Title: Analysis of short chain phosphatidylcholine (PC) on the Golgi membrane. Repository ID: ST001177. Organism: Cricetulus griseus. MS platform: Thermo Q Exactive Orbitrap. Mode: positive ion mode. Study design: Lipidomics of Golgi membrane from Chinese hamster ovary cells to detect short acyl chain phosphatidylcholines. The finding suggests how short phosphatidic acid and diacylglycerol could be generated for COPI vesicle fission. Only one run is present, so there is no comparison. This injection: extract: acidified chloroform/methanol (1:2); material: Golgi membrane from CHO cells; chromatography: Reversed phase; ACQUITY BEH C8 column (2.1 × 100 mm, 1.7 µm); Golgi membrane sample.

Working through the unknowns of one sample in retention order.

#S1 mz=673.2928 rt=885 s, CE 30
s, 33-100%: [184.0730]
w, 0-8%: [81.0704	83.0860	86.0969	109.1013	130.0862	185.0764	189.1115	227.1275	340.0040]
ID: Fragments with one fitting formula: 86.0969 C5H12N+. Formula candidates: C29H45N4O14+ (88% of fragment height). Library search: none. The spectrum may be mixed.

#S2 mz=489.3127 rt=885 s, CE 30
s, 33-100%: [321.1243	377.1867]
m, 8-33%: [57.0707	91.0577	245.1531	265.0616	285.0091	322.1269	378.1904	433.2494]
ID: Ion formula probably C29H46O4P+. The call may need more than this one scan.

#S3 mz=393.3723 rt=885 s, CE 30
s, 33-100%: [109.1013 [C8H13+]]
m, 8-33%: [57.0707 [C4H9+]	67.0549 [C5H7+]	95.0858 [C7H11+]	110.1046]
w, 0-8%: [69.0705 [C5H9+]	71.0862 [C5H11+]	81.0704 [C6H9+]	83.0860 [C6H11+]	97.1014 [C7H13+]]
ID: Ion formula probably C26H49O2+. A better scan would help confirm this.

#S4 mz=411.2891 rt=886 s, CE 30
s, 33-100%: [109.1013 [C8H13+]]
m, 8-33%: [57.0707 [C4H9+]	67.0549 [C5H7+]	110.1046	355.2256]
w, 0-8%: [69.0705	71.0862	81.0704	127.1116	356.2291]
ID: Ion formula probably C27H39O3+. The spectrum may be mixed.

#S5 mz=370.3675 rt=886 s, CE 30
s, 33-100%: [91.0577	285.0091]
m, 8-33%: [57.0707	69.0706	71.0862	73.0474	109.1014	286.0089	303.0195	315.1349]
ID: Fragments with one fitting formula: 109.1014 C8H13+, 71.0862 C5H11+, 69.0706 C5H9+. No confident formula. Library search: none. The spectrum may be mixed.

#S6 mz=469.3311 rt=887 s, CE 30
s, 33-100%: [57.0707 [C4H9+]]
m, 8-33%: [339.2312 [C23H31O2+]]
w, 0-8%: [58.0740	69.0705 [C5H9+]	71.0862	81.0704	109.1014 [C8H13+]	283.1689 [C19H23O2+]	329.1737	340.2347]
ID: Ion formula probably C30H45O4+.

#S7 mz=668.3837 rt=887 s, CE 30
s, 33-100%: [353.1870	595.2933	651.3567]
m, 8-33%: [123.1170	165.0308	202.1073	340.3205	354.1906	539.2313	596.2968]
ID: No confident formula. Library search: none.

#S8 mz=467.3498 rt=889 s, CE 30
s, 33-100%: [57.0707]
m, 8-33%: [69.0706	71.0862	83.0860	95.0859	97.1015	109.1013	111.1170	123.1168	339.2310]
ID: Fragments with one fitting formula: 111.1170 C8H15+, 109.1013 C8H13+, 97.1015 C7H13+, 95.0859 C7H11+, 83.0860 C6H11+, 71.0862 C5H11+, 69.0706 C5H9+. No confident formula. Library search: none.

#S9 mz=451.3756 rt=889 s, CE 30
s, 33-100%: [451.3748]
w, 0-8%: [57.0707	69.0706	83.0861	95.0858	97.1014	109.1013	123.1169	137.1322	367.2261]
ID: Fragments with one fitting formula: 137.1322 C10H17+, 109.1013 C8H13+, 97.1014 C7H13+, 95.0858 C7H11+, 83.0861 C6H11+, 69.0706 C5H9+. No confident formula. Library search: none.

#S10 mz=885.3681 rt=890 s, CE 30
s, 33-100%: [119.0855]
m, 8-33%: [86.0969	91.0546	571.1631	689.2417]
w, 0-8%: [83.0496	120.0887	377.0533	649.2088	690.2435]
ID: Fragments with one fitting formula: 119.0855 C9H11+, 91.0546 C7H7+, 86.0969 C5H12N+, 83.0496 C5H7O+. No confident formula. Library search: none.

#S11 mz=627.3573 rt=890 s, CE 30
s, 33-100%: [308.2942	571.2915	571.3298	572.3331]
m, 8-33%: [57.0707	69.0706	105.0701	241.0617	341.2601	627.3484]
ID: Fragments with one fitting formula: 105.0701 C8H9+, 69.0706 C5H9+. No confident formula. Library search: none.

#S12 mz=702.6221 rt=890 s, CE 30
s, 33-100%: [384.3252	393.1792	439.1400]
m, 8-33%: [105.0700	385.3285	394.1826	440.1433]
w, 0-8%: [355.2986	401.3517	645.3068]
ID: Fragments with one fitting formula: 105.0700 C8H9+. No confident formula. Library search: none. The spectrum may be mixed.

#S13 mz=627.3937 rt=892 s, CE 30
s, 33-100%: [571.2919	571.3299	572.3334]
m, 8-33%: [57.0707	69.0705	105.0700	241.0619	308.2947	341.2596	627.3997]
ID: Fragments with one fitting formula: 105.0700 C8H9+, 69.0705 C5H9+. No confident formula. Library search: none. The spectrum may be mixed.

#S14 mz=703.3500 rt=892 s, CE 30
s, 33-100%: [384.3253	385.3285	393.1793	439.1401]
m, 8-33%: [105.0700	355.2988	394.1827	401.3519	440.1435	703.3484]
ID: Fragments with one fitting formula: 105.0700 C8H9+. No confident formula. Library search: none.

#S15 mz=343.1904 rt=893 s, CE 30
s, 33-100%: [57.0707 [C4H9+]	287.1273 [C17H19O4+ (loss of C4H8)]	311.1635	343.1898 [C21H27O4+ precursor]]
m, 8-33%: [71.0862 [C5H11+]	95.0860 [C7H11+]	231.0648 [C13H11O4+]	255.1010	272.1039 [C16H16O4+•]	312.1670]
ID: Likely formula C21H26O4 ([M+H]+, ion C21H27O4+).
Chance of each structure for C21H26O4 [M+H]+: COc1cc(C2=CC(=O)C=C(C(C)(C)C)C2=O)c(O)c(C(C)(C)C)c1, p=0.33; COC1=CC(=O)C(c2cc(C(C)(C)C)c(O)c(C(C)(C)C)c2)=CC1=O, p=0.17; COC1=CC(=O)C=C(c2cc(C(C)(C)C)c(O)c(C(C)(C)C)c2)C1=O, p=0.08; COC1=C(c2cc(C(C)(C)C)c(O)c(C(C)(C)C)c2)C(=O)C=CC1=O, p=0.05; not listed, p=0.37
